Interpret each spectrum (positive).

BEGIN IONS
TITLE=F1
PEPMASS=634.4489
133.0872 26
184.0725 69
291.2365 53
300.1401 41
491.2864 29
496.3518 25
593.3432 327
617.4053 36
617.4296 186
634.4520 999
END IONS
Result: Tentative composition C33H64NO10+. This scan alone may not settle the call. RT = 1.5 min

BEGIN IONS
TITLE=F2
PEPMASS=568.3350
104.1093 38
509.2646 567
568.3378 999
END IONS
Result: C28H52NNaO7P+; most likely C28H52NO7P as [M+Na]+. No structure assigned. RT = 1.6 min.
Annotated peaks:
- 509.2646 C25H43NaO7P+ (loss of C3H9N)
- 568.3378 precursor

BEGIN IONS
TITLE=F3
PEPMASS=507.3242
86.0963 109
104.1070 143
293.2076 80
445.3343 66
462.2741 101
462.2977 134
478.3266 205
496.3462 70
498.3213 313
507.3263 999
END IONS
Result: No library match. No formula scored well. Small ions: 104.1070 C5H14NO+, 86.0963 C5H12N+. Possible markers: 104.1070 (choline), 86.0963 (leucine or isoleucine immonium). RT = 1.7 min

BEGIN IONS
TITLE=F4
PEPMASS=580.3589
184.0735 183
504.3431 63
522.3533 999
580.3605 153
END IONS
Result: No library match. Tentative formulas, best first: C28H55NO9P+ (73% of fragment height). RT = 1.8 min

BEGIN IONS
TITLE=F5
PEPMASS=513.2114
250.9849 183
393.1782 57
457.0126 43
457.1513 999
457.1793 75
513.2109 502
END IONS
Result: Tentative composition C28H33O9+. This scan alone may not settle the call. RT = 1.8 min.
Annotated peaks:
- 457.1513 C24H25O9+ (loss of C4H8)
- 513.2109 precursor
Candidates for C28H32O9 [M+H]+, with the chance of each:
- COc1c(O)cc2oc(-c3cc(CCC(C)COC=O)c4c(c3)CCC(C)(C)O4)c(OC)c(=O)c2c1O: 0.33
- something else: 0.67

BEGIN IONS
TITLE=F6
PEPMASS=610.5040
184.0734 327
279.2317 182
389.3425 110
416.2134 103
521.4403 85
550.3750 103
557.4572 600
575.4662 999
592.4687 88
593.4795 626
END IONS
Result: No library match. Tentative formulas, best first: C36H68NO6+ (66% of fragment height). Top candidate: [M+NH4]+ of C36H64O6. Under C36H68NO6+: fragments: 593.4795 C36H65O6+, 575.4662 C36H63O5+, 557.4572 C36H61O4+, 389.3425 C26H45O2+, 279.2317 C18H31O2+. Mass differences fit NH3 to 593.4795, H2O + NH3 to 575.4662. RT = 1.9 min

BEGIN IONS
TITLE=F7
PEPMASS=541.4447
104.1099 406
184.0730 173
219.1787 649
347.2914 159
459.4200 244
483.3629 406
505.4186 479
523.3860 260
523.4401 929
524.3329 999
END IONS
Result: Tentative composition C32H61O6+. This ion alone may not settle the call. RT = 2.0 min

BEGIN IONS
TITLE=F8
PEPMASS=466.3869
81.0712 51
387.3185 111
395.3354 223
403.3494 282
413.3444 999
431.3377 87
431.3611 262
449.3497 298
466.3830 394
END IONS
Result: Tentative composition C28H52NO4+. This scan alone may not settle the call. RT = 2.3 min

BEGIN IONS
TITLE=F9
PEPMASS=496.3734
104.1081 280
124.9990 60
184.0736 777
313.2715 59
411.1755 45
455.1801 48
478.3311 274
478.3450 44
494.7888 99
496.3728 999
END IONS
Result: Tentative composition C25H55NO6P+. This scan alone may not settle the call. RT = 2.4 min.
Annotated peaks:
- 124.9990 C2H6O4P+
- 184.0736 C5H15NO4P+
- 496.3728 precursor

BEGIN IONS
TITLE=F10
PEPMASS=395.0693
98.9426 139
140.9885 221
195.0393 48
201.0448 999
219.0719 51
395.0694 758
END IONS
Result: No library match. Tentative formulas, best first: C20H15N2O5S+ (78% of fragment height). RT = 2.6 min

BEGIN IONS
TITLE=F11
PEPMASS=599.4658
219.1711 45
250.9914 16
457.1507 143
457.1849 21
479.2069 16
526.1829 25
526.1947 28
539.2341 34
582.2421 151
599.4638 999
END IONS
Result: Tentative composition C36H64NaO5+. This ion alone may not settle the call. RT = 2.6 min

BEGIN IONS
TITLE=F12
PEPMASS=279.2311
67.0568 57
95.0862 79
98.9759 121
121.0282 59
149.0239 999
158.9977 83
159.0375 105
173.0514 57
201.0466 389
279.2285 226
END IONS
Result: Tentative composition C18H31O2+. This ion alone may not settle the call. Much of the strong signal is not assigned to this ion. RT = 2.6 min

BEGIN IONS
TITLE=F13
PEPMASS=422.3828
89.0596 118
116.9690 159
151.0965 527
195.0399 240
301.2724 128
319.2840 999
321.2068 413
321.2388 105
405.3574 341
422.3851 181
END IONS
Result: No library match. No formula scored well. Mass differences fit NH3 to 405.3574. Small ions: 89.0596 C4H9O2+. RT = 2.9 min

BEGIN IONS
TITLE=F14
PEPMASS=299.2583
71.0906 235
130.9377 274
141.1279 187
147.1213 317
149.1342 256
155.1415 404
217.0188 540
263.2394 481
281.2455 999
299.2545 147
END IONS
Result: C18H35O3+; most likely C18H34O3 as [M+H]+. No structure assigned. RT = 2.9 min

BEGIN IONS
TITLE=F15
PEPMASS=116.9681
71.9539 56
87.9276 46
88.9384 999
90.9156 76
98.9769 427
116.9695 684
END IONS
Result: Likely inorganic or metal-containing ion. RT = 3.0 min

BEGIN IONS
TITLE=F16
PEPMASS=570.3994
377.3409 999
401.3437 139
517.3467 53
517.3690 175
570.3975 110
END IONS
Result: Tentative composition C31H56NO8+. RT = 3.1 min.
Annotated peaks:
- 377.3409 C25H45O2+
- 570.3975 precursor

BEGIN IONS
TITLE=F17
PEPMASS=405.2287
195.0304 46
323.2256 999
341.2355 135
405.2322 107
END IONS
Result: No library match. Tentative formulas, best first: C24H29N4O2+ (74% of fragment height). RT = 3.2 min

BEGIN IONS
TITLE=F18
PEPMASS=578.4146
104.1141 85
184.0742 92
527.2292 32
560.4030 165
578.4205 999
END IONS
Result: Ion formula C30H61NO7P+; adduct and structure open. This scan alone may not settle the call. RT = 3.4 min

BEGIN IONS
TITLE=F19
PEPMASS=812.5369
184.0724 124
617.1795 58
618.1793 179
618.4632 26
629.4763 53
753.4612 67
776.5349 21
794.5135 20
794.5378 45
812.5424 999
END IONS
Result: Tentative composition C42H80NNaO10P+. This ion alone may not settle the call. RT = 3.5 min

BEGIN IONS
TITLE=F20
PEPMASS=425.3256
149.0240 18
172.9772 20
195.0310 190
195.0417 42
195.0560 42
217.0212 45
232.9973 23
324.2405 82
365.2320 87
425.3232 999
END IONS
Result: Tentative composition C23H46NaO5+. This ion alone may not settle the call. RT = 3.5 min

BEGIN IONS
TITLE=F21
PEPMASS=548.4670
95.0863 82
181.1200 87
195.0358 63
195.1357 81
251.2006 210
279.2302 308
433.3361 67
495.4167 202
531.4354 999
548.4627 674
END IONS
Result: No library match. No formula scored well. Small ions: 95.0863 C7H11+. RT = 3.5 min

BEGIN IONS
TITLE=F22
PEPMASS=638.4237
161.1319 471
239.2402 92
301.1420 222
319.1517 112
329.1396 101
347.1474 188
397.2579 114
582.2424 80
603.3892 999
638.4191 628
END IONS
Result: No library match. Tentative formulas, best first: C33H61NNaO9+ (81% of fragment height). Mass differences fit H2O + NH3 to 603.3892. Small ions: 161.1319 C12H17+. RT = 3.6 min

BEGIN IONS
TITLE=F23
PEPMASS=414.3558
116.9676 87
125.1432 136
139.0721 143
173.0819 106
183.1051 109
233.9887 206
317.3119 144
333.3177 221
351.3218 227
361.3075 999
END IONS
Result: Ion formula C24H48NO4+; adduct and structure open. This scan alone may not settle the call. RT = 3.7 min

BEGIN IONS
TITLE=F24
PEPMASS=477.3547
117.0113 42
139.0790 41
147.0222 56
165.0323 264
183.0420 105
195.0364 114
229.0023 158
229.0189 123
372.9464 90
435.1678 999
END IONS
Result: Tentative composition C29H49O5+. This scan alone may not settle the call. RT = 3.9 min

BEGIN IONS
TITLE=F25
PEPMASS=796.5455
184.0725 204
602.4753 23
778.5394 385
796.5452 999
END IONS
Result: C44H79NO9P+; most likely C44H78NO9P as [M+H]+. No structure assigned. RT = 4.2 min.
Annotated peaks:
- 184.0725 C5H15NO4P+
- 778.5394 C44H77NO8P+ (loss of H2O)
- 796.5452 precursor

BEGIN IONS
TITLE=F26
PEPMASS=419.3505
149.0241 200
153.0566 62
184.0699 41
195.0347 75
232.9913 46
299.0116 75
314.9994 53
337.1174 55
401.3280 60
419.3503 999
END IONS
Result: Tentative composition C27H47O3+. RT = 4.2 min

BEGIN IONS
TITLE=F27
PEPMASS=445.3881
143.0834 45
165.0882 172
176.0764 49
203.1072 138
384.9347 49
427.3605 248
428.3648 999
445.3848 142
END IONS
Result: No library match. Tentative formulas, best first: C27H49N4O+ (30% of fragment height). Top candidate: [M+H]+ of C27H48N4O. RT = 4.4 min

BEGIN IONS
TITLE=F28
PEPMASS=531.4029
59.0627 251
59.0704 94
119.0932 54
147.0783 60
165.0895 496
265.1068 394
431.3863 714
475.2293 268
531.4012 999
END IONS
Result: vitamin e succinate, Cc1c(C)c2c(c(C)c1OC(=O)CCC(=O)O)CCC(C)(CCCC(C)CCCC(C)CCCC(C)C)O2 or a close isomer (C33H54O5, [M+H]+). RT = 4.6 min

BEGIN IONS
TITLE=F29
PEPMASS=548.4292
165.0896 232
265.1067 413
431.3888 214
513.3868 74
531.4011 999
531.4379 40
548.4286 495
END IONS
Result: Ion formula C33H58NO5+; adduct and structure open. This ion alone may not settle the call. RT = 4.6 min

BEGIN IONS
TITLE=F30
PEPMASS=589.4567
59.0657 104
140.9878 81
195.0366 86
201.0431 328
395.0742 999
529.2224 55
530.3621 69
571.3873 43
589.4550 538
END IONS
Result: Tentative composition C35H61N2O5+. This ion alone may not settle the call. RT = 4.6 min

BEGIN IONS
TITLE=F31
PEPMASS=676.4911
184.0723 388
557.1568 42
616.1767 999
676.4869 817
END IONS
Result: Ion formula C36H71NO8P+; adduct and structure open. RT = 4.7 min

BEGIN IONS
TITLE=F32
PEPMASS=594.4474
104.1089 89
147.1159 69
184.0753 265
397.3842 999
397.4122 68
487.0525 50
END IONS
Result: Likely the lipid PC O-23:0 (C31H64NO7P, [M+H]+). RT = 4.7 min.
Annotated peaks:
- 147.1159 C11H15+
- 184.0753 C12H10NO+
- 397.3842 C29H49+

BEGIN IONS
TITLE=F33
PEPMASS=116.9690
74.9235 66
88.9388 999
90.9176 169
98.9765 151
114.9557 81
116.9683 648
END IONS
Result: Likely inorganic or metal-containing ion. RT = 5.0 min

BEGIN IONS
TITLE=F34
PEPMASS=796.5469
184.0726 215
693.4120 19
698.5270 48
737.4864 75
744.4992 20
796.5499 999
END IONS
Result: C44H79NO9P+; most likely C44H78NO9P as [M+H]+. No structure assigned. RT = 5.1 min.
Annotated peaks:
- 184.0726 C5H15NO4P+
- 698.5270 C43H73NO4P+ (loss of CH6O5)
- 744.4992 C43H71NO7P+ (loss of CH8O2)
- 796.5499 precursor

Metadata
Organism or sample type: Homo sapiens
Run details: material: plasma; method: QTOF positive mode
Study: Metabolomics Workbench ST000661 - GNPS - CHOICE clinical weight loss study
